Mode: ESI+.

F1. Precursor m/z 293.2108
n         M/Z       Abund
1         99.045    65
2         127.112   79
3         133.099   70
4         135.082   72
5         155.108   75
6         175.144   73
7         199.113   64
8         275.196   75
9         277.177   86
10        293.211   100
Composition C18H29O3+; not identified further. This scan alone may not settle the call. Much of the strong signal is not assigned to this ion. Retention time: 3.7 min.

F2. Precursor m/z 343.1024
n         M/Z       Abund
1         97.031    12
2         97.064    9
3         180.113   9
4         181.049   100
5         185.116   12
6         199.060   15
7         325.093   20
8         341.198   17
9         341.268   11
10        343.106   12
Best ion formula, uncertain: C15H19O9+. (p = 0.78). Retention time: 3.2 min.
Peaks:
  97.064 C6H9O+
  181.049 C9H9O4+
  199.060 C9H11O5+
  325.093 C15H17O8+
  343.106 C15H19O9+ (precursor)

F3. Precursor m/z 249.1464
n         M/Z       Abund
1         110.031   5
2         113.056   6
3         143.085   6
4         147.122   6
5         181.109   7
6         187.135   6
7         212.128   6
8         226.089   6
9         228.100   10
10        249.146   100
Composition C13H22NaO3+; not identified further. Another ion of the same compound would help confirm this. Retention time: 3.8 min.

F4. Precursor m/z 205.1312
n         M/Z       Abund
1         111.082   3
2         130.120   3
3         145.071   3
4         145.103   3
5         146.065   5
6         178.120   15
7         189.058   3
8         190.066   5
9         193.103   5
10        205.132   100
Best ion formula, uncertain: C10H18N2NaO+. Another ion of the same compound would help confirm this. Retention time: 3.4 min.

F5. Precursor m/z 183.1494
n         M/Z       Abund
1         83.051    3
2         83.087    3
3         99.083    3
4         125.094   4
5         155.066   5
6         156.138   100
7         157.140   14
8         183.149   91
Ion C10H19N2O+, likely [M+H]+ of C10H18N2O; structure open. This scan alone may not settle the call. (p = 0.74). Retention time: 4.5 min.
Peaks:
  156.138 C9H18NO+
  183.149 C10H19N2O+ (precursor)

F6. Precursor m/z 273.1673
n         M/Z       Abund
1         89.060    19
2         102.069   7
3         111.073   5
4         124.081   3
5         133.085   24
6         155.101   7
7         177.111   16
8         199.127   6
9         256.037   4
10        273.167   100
By mass alone: 89.060 C4H9O2+. Commonly read as 89.060 (polyethylene glycol unit), though other structures fit. Retention time: 3.2 min.

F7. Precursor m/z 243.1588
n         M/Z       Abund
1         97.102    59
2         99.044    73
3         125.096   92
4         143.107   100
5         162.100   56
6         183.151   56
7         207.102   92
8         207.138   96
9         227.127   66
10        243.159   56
Best ion formula, uncertain: C13H23O4+. Much of the strong signal is not assigned to this ion. Retention time: 3.2 min.

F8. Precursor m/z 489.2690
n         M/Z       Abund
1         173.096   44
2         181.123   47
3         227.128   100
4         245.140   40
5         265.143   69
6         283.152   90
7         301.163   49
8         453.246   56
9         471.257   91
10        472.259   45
Precursor loses H2O to 471.257, 2 H2O to 453.246. Candidate ion formulas, none certain: C22H42NaO10+ 0.34. Retention time: 4.6 min.

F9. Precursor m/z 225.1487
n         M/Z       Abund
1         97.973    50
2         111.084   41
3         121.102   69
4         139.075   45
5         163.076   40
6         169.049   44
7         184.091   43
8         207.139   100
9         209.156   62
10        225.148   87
Composition C13H21O3+; not identified further. Much of the strong signal is not assigned to this ion. Retention time: 2.6 min.

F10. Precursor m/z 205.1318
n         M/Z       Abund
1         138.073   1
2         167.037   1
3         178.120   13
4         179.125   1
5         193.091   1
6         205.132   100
Ion C10H18N2NaO+, likely [M+Na]+ of C10H18N2O; structure open. Another ion of the same compound would help confirm this. (p = 0.87). Retention time: 3.6 min.
Peaks:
  178.120 C9H17NNaO+
  205.132 C10H18N2NaO+ (precursor)

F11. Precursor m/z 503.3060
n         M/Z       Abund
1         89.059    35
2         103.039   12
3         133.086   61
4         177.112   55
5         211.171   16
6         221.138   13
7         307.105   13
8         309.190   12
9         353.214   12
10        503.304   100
Likely undecaethylene glycol, OCCOCCOCCOCCOCCOCCOCCOCCOCCOCCOCCO (C22H46O12, [M+H]+). (p = 0.75). Retention time: 3.0 min.
Candidates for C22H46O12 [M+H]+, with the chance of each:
  undecaethylene glycol, OCCOCCOCCOCCOCCOCCOCCOCCOCCOCCOCCO 0.75
  something else 0.25
Peaks:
  89.059 C4H9O2+ from *CCOCCO
  103.039 C4H7O3+
  133.086 C6H13O3+ from *CCOCCOCCO
  177.112 C8H17O4+ from *CCOCCOCCOCCO
  211.171 C13H23O2+
  221.138 C10H21O5+ from *CCOCCOCCOCCOCCO
  309.190 C14H29O7+ from *CCOCCOCCOCCOCCOCCOCCO
  503.304 C22H47O12+ (precursor)

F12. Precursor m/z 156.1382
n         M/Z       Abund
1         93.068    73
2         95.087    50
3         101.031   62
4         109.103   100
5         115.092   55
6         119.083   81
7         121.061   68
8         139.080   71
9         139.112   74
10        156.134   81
Precursor loses NH3 to 139.112. Retention time: 3.6 min.

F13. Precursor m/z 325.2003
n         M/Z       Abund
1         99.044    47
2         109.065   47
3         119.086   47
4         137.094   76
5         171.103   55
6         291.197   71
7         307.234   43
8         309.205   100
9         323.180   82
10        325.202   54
Best ion formula, uncertain: C18H29O5+. This scan alone may not settle the call. Much of the strong signal is not assigned to this ion. Retention time: 4.5 min.

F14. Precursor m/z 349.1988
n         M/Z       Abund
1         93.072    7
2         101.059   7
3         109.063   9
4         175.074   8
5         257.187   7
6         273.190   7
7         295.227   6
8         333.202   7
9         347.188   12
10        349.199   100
Best ion formula, uncertain: C18H30NaO5+. Another ion of the same compound would help confirm this. Retention time: 4.3 min.

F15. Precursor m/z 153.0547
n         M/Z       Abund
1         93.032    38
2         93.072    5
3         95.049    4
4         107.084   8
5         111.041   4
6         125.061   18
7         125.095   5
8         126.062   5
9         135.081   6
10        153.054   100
Tentatively Vanillin, COc1cc(C=O)ccc1O (C8H8O3, [M+H]+). (p = 0.61). Retention time: 2.8 min.
Candidates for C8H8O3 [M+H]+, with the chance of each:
  Vanillin, COc1cc(C=O)ccc1O 0.61
  3-methylperoxybenzaldehyde, COOc1cccc(C=O)c1 0.03
  something else 0.36
Peaks:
  93.032 C6H5O+
  95.049 C6H7O+
  125.061 C7H9O2+
  153.054 C8H9O3+ (precursor)

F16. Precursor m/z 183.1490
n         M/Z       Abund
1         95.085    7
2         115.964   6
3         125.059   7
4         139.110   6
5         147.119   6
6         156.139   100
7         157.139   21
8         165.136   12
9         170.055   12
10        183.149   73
Ion C10H19N2O+, likely [M+H]+ of C10H18N2O; structure open. (p = 0.77). Retention time: 4.6 min.
Peaks:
  95.085 C7H11+
  156.139 C9H18NO+
  183.149 C10H19N2O+ (precursor)

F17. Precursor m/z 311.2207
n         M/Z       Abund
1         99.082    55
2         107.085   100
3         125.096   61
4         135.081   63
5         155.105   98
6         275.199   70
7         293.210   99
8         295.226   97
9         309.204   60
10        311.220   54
Best ion formula, uncertain: C18H31O4+. Retention time: 4.5 min.

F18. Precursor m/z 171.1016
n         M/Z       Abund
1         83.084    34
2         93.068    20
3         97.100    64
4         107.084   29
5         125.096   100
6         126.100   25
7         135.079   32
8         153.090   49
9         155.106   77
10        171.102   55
Composition C9H15O3+; not identified further. Retention time: 3.4 min.

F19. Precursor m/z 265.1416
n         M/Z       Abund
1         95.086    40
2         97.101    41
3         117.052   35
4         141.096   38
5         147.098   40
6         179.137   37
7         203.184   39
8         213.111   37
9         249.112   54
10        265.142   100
Best ion formula, uncertain: C15H21O4+. This scan alone may not settle the call. Much of the strong signal is not assigned to this ion. Retention time: 2.6 min.

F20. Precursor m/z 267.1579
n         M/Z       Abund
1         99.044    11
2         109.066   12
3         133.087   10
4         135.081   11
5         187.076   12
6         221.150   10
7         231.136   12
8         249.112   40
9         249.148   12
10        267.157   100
Precursor loses H2O to 249.148, 2 H2O to 231.136. By mass alone: 135.081 C9H11O+. Retention time: 2.9 min.

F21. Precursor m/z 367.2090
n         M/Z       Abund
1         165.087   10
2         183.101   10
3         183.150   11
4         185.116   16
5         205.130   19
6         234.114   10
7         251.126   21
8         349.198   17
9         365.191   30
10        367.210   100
Precursor loses H2O to 349.198. Candidate ion formulas, none certain: C15H31N2O8+ 0.23. Retention time: 3.7 min.

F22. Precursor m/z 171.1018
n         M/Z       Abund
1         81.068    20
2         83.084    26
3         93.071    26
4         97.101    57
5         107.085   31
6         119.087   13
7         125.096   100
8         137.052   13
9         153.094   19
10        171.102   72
Composition C9H15O3+; not identified further. Retention time: 3.4 min.

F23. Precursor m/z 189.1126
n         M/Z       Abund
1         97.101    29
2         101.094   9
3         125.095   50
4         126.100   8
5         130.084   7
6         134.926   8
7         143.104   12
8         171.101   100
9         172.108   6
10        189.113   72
Tentatively Azelaic acid, O=C(O)CCCCCCCC(=O)O (C9H16O4, [M+H]+). Likely class: Fatty Acyls. (p = 0.65). Retention time: 3.4 min.
Candidates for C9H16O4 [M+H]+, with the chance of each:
  Azelaic acid, O=C(O)CCCCCCCC(=O)O 0.65
  something else 0.35
Peaks:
  97.101 C7H13+
  125.095 C8H13O+
  171.101 C9H15O3+
  189.113 C9H17O4+ (precursor)

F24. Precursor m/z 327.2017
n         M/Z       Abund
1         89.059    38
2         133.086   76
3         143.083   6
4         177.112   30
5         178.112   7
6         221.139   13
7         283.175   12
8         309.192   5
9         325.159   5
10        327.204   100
Candidate ion formulas, none certain: C14H31O8+ 0.84. Top candidate: [M+H]+ of C14H30O8. If C14H31O8+: fragment formulas: 309.192 C14H29O7+, 283.175 C12H27O7+, 221.139 C10H21O5+, 177.112 C8H17O4+, 133.086 C6H13O3+, 89.059 C4H9O2+. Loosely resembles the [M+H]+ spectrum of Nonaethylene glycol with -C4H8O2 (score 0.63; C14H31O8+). Retention time: 2.7 min.

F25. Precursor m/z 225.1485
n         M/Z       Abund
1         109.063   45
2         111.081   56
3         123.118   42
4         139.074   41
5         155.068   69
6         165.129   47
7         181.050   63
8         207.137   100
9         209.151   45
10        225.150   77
Composition C13H21O3+; not identified further. This scan alone may not settle the call. Retention time: 2.8 min.

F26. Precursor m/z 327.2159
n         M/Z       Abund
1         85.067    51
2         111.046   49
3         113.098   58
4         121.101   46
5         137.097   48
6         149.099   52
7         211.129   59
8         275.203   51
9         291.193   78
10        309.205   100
Best ion formula, uncertain: C18H31O5+. Much of the strong signal is not assigned to this ion. Retention time: 4.3 min.

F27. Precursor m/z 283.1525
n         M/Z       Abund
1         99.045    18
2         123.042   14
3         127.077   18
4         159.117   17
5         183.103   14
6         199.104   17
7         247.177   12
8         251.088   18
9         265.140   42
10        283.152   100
By mass alone: 159.117 C12H15+, 99.045 C5H7O2+. Retention time: 2.9 min.

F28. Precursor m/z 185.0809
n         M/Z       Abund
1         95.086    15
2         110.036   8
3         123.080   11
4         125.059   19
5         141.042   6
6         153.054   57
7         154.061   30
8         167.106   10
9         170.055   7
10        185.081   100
Ion C9H13O4+, likely [M+H]+ of C9H12O4; structure open. (p = 0.88). Retention time: 2.7 min.
Candidates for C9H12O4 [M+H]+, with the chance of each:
  3,4,5-Trimethoxyphenol, COc1cc(O)cc(OC)c1OC 0.24
  2,4,5-trimethoxyphenol, COc1cc(OC)c(OC)cc1O 0.10
  2,3,5-trimethoxyphenol, COc1cc(O)c(OC)c(OC)c1 0.05
  something else 0.61
Peaks:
  95.086 C7H11+
  110.036 C6H6O2+•
  123.080 C8H11O+
  125.059 C7H9O2+
  153.054 C8H9O3+
  185.081 C9H13O4+ (precursor)

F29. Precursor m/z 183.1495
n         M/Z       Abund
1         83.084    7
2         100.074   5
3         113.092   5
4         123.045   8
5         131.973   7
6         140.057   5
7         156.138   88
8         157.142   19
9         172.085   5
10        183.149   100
Ion C10H19N2O+, likely [M+H]+ of C10H18N2O; structure open. (p = 0.80). Retention time: 4.0 min.
Peaks:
  156.138 C9H18NO+
  183.149 C10H19N2O+ (precursor)

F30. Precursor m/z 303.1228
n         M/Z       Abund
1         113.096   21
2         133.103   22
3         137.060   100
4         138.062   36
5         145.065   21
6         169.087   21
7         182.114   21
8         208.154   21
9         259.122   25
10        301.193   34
Best ion formula, uncertain: C17H19O5+. Much of the strong signal is not assigned to this ion. Retention time: 2.6 min.

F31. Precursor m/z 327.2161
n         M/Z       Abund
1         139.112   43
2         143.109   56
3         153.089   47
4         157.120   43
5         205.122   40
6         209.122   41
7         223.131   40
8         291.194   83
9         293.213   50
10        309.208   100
Best ion formula, uncertain: C18H31O5+. Retention time: 4.5 min.

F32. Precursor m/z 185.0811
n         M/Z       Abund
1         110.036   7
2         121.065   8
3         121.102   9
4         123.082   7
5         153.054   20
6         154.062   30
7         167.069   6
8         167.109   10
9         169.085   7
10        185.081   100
Ion C9H13O4+, likely [M+H]+ of C9H12O4; structure open. Retention time: 2.6 min.

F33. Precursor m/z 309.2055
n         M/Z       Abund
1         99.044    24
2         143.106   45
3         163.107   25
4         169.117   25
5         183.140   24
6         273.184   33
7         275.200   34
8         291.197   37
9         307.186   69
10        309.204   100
Best ion formula, uncertain: C18H29O4+. Much of the strong signal is not assigned to this ion. Retention time: 4.3 min.

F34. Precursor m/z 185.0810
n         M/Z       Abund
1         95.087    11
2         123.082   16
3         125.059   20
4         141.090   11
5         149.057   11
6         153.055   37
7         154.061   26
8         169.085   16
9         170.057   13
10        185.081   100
Composition C9H13O4+; not identified further. Retention time: 2.7 min.

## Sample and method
Organism or sample type: Homo sapiens
Instrument: maXis
Sample metadata: material: house floor surface swab
Dataset: Amazon urbanization skin and environmental samples
Tags: Amazon, skin, environment, urbanization
